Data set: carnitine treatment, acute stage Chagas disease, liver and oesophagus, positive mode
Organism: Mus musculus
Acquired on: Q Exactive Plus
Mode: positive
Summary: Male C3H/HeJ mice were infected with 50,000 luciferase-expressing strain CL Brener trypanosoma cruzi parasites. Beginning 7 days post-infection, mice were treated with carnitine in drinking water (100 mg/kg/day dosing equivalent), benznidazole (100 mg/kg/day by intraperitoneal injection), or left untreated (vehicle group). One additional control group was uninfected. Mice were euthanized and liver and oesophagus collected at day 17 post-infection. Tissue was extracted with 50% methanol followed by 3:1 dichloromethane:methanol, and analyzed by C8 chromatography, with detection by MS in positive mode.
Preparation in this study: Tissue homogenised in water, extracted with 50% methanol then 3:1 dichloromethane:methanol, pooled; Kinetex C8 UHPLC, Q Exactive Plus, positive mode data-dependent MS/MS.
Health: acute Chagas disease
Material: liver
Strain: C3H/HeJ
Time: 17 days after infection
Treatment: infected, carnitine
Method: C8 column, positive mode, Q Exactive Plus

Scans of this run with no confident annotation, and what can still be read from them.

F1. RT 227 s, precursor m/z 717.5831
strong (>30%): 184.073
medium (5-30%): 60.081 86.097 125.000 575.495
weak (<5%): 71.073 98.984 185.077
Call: Small ions: 86.097 C5H12N+, 60.081 C3H10N+.

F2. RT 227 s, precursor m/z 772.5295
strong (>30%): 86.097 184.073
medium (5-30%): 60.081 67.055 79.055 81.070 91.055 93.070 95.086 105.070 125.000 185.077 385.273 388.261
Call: Best ion formula, uncertain: C45H75NO7P+. Another ion of the same compound would help confirm this.

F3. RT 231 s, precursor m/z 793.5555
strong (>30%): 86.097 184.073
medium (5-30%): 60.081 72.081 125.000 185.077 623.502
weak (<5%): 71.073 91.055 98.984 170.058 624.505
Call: Tentatively the lipid PE 40:6 (C45H78NO8P, [M+H]+). What was isolated is the M+1 isotope of that ion.

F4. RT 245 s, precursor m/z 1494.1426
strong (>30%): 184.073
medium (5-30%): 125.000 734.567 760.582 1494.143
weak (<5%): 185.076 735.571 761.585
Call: Tentatively the lipid PC O-32:0;O (C40H82NO8P, [2M+Na]+). Another ion of the same compound would help confirm this.

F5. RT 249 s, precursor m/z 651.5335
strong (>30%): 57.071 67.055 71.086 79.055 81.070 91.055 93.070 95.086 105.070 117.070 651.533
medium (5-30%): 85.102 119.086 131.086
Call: Peaks explained: 91.055 C7H7+, 79.055 C6H7+, 67.055 C5H7+, 57.071 C4H9+. Best ion formula, uncertain: C43H71O4+.

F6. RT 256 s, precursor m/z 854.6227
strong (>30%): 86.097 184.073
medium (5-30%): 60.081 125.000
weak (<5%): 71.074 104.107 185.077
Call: Small ions: 86.097 C5H12N+, 60.081 C3H10N+.

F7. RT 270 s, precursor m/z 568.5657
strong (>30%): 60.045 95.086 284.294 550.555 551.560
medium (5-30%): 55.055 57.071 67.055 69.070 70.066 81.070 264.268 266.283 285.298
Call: Main product ions: 550.555 C36H72NO2+, 284.294 C18H38NO+, 95.086 C7H11+, 81.070 C6H9+, 67.055 C5H7+, 60.045 C2H6NO+. Probably Cer 36:0;O2, C36H73NO3, as [M+H]+.

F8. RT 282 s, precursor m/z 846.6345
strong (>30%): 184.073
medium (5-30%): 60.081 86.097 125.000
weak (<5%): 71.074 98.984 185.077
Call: Best ion formula, uncertain: C48H90NNaO7P+. Likely class: Glycerophospholipids. Another ion of the same compound would help confirm this.

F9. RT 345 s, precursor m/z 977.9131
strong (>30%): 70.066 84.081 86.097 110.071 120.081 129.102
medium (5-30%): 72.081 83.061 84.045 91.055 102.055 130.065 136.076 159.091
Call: Small ions: 120.081 C8H10N+, 110.071 C5H8N3+, 91.055 C7H7+, 86.097 C5H12N+, 84.081 C5H10N+, 84.045 C4H6NO+, 72.081 C4H10N+, 70.066 C4H8N+. Commonly read as 120.081 (phenylalanine immonium), 110.071 (histidine immonium), 84.081 (lysine or pipecolate immonium), though other structures fit.

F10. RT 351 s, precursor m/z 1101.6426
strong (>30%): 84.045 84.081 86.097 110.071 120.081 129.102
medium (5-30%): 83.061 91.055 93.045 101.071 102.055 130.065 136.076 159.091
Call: Small ions: 159.091 C10H11N2+, 120.081 C8H10N+, 110.071 C5H8N3+, 91.055 C7H7+, 86.097 C5H12N+, 84.081 C5H10N+, 84.045 C4H6NO+, 83.061 C4H7N2+. Commonly read as 120.081 (phenylalanine immonium), 110.071 (histidine immonium), 84.081 (lysine or pipecolate immonium), though other structures fit.

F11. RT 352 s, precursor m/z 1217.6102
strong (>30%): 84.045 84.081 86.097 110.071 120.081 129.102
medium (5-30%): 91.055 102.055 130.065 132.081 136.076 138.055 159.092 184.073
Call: Small ions: 159.092 C10H11N2+, 130.065 C9H8N+, 120.081 C8H10N+, 110.071 C5H8N3+, 91.055 C7H7+, 86.097 C5H12N+, 84.081 C5H10N+, 84.045 C4H6NO+. Commonly read as 120.081 (phenylalanine immonium), 110.071 (histidine immonium), 91.055 (benzyl or tropylium), though other structures fit.

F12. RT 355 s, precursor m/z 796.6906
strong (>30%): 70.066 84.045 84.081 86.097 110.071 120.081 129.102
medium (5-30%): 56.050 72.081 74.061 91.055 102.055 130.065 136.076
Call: Small ions: 120.081 C8H10N+, 110.071 C5H8N3+, 86.097 C5H12N+, 84.081 C5H10N+, 84.045 C4H6NO+, 72.081 C4H10N+, 70.066 C4H8N+, 56.050 C3H6N+. Commonly read as 120.081 (phenylalanine immonium), 110.071 (histidine immonium), 84.081 (lysine or pipecolate immonium), though other structures fit.

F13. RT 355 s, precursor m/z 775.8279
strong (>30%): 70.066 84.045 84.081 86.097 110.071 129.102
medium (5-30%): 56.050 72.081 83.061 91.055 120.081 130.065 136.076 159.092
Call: Small ions: 120.081 C8H10N+, 110.071 C5H8N3+, 86.097 C5H12N+, 84.081 C5H10N+, 84.045 C4H6NO+, 72.081 C4H10N+, 70.066 C4H8N+, 56.050 C3H6N+. Commonly read as 120.081 (phenylalanine immonium), 110.071 (histidine immonium), 84.081 (lysine or pipecolate immonium), though other structures fit.

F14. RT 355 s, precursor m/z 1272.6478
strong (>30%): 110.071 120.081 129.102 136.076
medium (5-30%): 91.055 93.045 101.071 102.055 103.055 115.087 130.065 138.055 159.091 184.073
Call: Peaks explained: 136.076 C8H10NO+, 129.102 C6H13N2O+, 120.081 C8H10N+, 110.071 C5H8N3+. Best ion formula, uncertain: C58H90N13O19+. Likely class: Polypeptides.

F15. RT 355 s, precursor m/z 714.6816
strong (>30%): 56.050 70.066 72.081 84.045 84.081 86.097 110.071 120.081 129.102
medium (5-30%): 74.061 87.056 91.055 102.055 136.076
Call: Small ions: 120.081 C8H10N+, 110.071 C5H8N3+, 86.097 C5H12N+, 84.081 C5H10N+, 84.045 C4H6NO+, 72.081 C4H10N+, 70.066 C4H8N+, 56.050 C3H6N+. Commonly read as 120.081 (phenylalanine immonium), 110.071 (histidine immonium), 86.097 (leucine or isoleucine immonium), though other structures fit.
